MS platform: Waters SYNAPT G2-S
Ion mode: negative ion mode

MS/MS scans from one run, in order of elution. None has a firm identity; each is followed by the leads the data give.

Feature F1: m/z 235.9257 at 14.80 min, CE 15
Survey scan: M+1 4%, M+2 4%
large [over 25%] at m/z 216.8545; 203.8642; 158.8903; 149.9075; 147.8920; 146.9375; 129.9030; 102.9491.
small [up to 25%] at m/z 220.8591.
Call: Likely inorganic or metal-containing ion. A better scan would help confirm this. Confidence 0.78.

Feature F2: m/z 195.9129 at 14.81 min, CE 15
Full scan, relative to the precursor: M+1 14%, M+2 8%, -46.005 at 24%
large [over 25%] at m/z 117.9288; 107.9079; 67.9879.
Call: Best ion formula, uncertain: C5HCl3NO-. Much of the strong signal is not assigned to this ion.

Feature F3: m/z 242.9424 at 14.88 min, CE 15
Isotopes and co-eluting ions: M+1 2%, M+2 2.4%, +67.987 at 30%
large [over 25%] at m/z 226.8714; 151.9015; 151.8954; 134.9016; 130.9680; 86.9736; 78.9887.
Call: Likely inorganic or metal-containing ion. A better scan would help confirm this. Confidence 0.78.

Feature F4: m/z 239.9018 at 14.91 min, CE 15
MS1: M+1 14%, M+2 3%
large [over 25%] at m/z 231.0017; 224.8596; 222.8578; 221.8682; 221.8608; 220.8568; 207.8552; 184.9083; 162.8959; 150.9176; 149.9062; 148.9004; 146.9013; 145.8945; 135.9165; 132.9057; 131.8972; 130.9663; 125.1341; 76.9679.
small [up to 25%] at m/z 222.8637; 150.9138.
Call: Likely inorganic or metal-containing ion. A better scan would help confirm this. Confidence 0.78.

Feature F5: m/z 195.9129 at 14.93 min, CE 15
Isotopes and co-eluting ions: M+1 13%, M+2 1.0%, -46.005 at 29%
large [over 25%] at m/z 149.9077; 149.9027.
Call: Best ion formula, uncertain: C5HCl3NO-. A better scan would help confirm this. Much of the strong signal is not assigned to this ion.
